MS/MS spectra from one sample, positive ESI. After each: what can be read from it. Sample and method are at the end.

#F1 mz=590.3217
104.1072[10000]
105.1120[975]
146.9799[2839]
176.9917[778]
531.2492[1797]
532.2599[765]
Tentatively the lipid LPC 22:6 (C30H50NO7P, [M+Na]+). RT = 35.4 min.
Fragment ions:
- 104.1072 C5H14NO+
- 176.9917 C3H7NaO5P+
- 531.2492 C27H41NaO7P+ loss of C3H9N

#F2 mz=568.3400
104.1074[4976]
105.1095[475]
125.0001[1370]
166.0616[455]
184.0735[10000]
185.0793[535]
C30H51NO7P+; most likely C30H50NO7P as [M+H]+. No structure assigned. RT = 35.6 min.
Fragment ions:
- 104.1074 C5H14NO+
- 125.0001 C2H6O4P+
- 184.0735 C5H15NO4P+

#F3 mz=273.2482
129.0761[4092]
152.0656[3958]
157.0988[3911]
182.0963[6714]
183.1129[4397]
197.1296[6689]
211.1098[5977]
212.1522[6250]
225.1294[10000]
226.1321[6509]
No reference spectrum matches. No formula scored well. RT = 35.7 min

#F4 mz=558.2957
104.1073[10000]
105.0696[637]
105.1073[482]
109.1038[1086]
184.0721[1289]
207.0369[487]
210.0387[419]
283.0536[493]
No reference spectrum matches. No formula scored well. Small ions: 105.0696 C8H9+, 104.1073 C5H14NO+. RT = 36.0 min

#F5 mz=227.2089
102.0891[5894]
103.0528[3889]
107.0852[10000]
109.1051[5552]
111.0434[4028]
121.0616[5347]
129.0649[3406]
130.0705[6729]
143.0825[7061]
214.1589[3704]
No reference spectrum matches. No formula scored well. RT = 36.0 min

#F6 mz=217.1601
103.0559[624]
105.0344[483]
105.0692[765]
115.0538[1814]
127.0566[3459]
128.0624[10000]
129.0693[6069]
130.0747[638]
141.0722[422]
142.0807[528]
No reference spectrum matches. No formula scored well. Small ions: 129.0693 C10H9+, 115.0538 C9H7+. RT = 36.0 min

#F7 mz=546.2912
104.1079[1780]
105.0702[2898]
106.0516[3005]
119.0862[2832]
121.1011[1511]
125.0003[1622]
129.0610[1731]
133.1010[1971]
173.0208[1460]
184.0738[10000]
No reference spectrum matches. No formula scored well. Small ions: 133.1010 C10H13+, 121.1011 C9H13+, 119.0862 C9H11+, 105.0702 C8H9+, 104.1079 C5H14NO+. RT = 36.2 min

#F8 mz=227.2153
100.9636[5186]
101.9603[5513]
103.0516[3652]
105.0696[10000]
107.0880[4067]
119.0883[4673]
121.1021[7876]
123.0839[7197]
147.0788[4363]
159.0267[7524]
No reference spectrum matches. No formula scored well. RT = 36.3 min

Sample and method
Listed for the study as a whole: rat, mouse
Instrument: 6530 QTOF/MS
Preparation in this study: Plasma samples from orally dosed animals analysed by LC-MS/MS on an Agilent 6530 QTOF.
Material: plasma
Time: 2 h
Project: sildenafil oral dosing in vivo data at rat, mouse
Repository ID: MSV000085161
